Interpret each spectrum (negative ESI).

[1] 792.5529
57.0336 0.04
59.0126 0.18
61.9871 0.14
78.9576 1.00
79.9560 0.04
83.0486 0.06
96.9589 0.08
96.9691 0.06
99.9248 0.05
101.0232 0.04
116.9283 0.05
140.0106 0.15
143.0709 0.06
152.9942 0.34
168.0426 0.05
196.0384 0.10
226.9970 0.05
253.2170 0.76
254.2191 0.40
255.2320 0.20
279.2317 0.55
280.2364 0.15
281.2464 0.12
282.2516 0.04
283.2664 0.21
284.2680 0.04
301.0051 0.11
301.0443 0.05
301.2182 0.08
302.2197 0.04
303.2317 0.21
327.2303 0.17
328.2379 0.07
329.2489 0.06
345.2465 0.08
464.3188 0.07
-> Best ion formula, uncertain: C45H79NO8P-. Another ion of the same compound would help confirm this.
Peak formulas, by exact mass: m/z 57.0336 C3H5O-; m/z 59.0126 C2H3O2-; m/z 78.9576 O3P-; m/z 96.9691 H2O4P-; m/z 140.0106 C2H7NO4P-; m/z 143.0709 C7H11O3-; m/z 168.0426 C4H11NO4P-; m/z 255.2320 C16H31O2-; m/z 279.2317 C18H31O2-; m/z 281.2464 C18H33O2-; m/z 303.2317 C20H31O2-; m/z 327.2303 C22H31O2-

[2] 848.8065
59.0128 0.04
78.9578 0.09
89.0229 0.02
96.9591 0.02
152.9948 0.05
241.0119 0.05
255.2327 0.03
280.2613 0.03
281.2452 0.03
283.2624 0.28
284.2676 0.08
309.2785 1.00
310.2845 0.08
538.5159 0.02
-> Best ion formula, uncertain: C54H106NO5-.
Structure candidates for C54H107NO5 [M-H]-, most likely first: CCCCCCCCCCCCCCCCCC(=O)OCCCCCCCCCCCCCCCCCCCCCC(=O)NC(CO)C(O)CCCCCCCCCCC (6%); CCCCCCCCCCCCCCCCCC(=O)OCCCCCCCCCCCCCCCCCCC(=O)NC(CO)C(O)CCCCCCCCCCCCCC (6%); CCCCCCCCCCCCCCCCCC(=O)NC(COC(=O)CCCCCCCCCCCCCCCCC)C(O)C(O)CCCCCCCCCCCCCC (6%); something else (82%)
Peak formulas, by exact mass: m/z 59.0128 C2H3O2-; m/z 283.2624 C18H35O2-; m/z 309.2785 C20H37O2-

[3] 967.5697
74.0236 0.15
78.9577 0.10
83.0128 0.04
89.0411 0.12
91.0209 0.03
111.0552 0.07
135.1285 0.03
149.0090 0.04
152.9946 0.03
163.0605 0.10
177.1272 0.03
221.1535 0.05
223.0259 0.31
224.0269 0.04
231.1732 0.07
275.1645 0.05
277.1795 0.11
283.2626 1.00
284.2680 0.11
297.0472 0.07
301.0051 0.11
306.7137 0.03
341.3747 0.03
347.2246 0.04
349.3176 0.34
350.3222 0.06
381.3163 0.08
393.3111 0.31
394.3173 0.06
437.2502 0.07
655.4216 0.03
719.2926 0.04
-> Not annotated.

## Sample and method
Organism listed for the study: Rattus norvegicus
Instrument: Thermo Q Exactive HF-X Orbitrap
Preparation in this study: Cells washed with PBS, quenched in methanol, extracted with methanol:water 4:1 by freeze-thaw, reconstituted in methanol:water 7:3. HSS T3 reversed-phase UPLC, Q Exactive HF-X, positive and negative ESI, full scan m/z 75-1000 with data-dependent MS2.
Run details: method: negative ion mode, reversed phase HSS T3; material: Rat H9C2 cell line; chromatography: Reversed phase; ACQUITY UPLC HSS T3 (100 x 2.1mm,1.8um)
Dataset: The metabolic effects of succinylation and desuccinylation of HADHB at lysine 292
